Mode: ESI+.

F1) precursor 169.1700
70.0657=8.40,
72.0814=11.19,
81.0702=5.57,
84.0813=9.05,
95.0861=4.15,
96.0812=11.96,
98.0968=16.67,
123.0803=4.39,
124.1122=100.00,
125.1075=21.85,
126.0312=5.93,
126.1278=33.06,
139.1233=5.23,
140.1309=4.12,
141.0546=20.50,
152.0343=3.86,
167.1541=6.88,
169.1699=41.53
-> Likely formula C10H20N2 ([M+H]+, ion C10H21N2+). Retention time: 342 s.
Fragment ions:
- 70.0657: C4H8N+ loss of C6H13N
- 72.0814: C4H10N+ loss of C6H11N
- 81.0702: C6H9+ loss of C4H12N2
- 84.0813: C5H10N+ loss of C5H11N
- 95.0861: C7H11+ loss of C3H10N2
- 96.0812: C6H10N+ loss of C4H11N
- 98.0968: C6H12N+ loss of C4H9N
- 124.1122: C8H14N+ loss of C2H7N
- 125.1075: C7H13N2+ loss of C3H8
- 126.1278: C8H16N+ loss of C2H5N
- 139.1233: C8H15N2+ loss of C2H6
- 169.1699: precursor

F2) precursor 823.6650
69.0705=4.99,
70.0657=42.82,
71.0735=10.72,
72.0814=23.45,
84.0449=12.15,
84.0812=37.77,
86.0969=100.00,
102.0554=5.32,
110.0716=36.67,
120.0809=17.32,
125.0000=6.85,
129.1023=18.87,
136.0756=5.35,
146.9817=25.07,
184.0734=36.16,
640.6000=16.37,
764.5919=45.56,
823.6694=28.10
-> Likely the lipid SM 41:1;O2 (C46H93N2O6P, [M+Na]+). A better scan would help confirm this. Retention time: 342 s.
Fragment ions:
- 69.0705: C5H9+
- 70.0657: C4H8N+
- 72.0814: C4H10N+
- 84.0449: C4H6NO+
- 84.0812: C5H10N+
- 86.0969: C5H12N+
- 102.0554: C4H8NO2+
- 120.0809: C8H10N+
- 129.1023: C6H13N2O+
- 136.0756: C8H10NO+
- 146.9817: C2H5NaO4P+
- 640.6000: C41H79NNaO2+
- 764.5919: C43H84NNaO6P+ loss of C3H9N
- 823.6694: precursor

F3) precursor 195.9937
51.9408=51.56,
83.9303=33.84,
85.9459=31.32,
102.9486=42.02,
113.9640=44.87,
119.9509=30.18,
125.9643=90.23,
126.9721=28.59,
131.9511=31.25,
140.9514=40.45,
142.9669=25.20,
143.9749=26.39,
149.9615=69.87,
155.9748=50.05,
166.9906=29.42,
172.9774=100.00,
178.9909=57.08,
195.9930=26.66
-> Likely inorganic or metal-containing ion. Retention time: 343 s.

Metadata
Source: Golden Syrian hamster
Instrument: Q Exactive Plus
Method: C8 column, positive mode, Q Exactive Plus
Health: infected with Leishmania donovani
Treatment: no antibiotics
Material: gut
Title: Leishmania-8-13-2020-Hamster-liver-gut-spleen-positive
